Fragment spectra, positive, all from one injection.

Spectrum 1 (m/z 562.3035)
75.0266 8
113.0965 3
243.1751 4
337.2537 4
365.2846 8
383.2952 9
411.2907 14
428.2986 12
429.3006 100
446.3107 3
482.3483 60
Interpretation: Ion formula probably C27H48NO9S+. A better scan would help confirm this. It comes off at 232 s.

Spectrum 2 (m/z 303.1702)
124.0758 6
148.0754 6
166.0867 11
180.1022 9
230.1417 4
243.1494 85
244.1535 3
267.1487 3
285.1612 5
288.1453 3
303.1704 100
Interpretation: Tentatively CCC1=C(C)C(=O)NC1=Cc1[nH]c(C)c(CCC(=O)O)c1C or a related isomer (C17H22N2O3, [M+H]+). Likely class: Tetrapyrroles and derivatives. It comes off at 233 s.
Annotated peaks: 124.0758 = C7H10NO+ | 148.0754 = C9H10NO+ | 166.0867 = C9H12NO2+ | 180.1022 = C10H14NO2+ | 243.1494 = C15H19N2O+ loss of C2H4O2 | 285.1612 = C17H21N2O2+ loss of H2O | 303.1704 = C17H23N2O3+ (precursor)
Candidates for C17H22N2O3 [M+H]+, with the chance of each: CCC1=C(C)C(=O)NC1=Cc1[nH]c(C)c(CCC(=O)O)c1C 0.29 | CCC1=C(CC)C(=Cc2[nH]cc(CCC(=O)O)c2C)NC1=O 0.05 | CCC1=C(C)C(=O)NC1=Cc1cc(C)c(CCCC(=O)O)[nH]1 0.04 | none of these 0.62

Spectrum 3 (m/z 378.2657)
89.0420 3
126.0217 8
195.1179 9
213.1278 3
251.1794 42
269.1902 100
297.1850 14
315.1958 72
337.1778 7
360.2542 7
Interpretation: Likely formula C22H32O4 ([M+NH4]+, ion C22H36NO4+). Likely class: Prenol lipids. It comes off at 236 s.
Annotated peaks: 195.1179 = C15H15+ | 251.1794 = C19H23+ | 269.1902 = C19H25O+ | 297.1850 = C20H25O2+ loss of C2H11NO2 | 315.1958 = C20H27O3+ loss of C2H9NO | 360.2542 = C22H34NO3+ loss of H2O

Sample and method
Sample origin: Mus musculus
MS platform: Q Exactive
Sample: material: feces
Dataset: IHCair BSH mouse fecal QE
Accession: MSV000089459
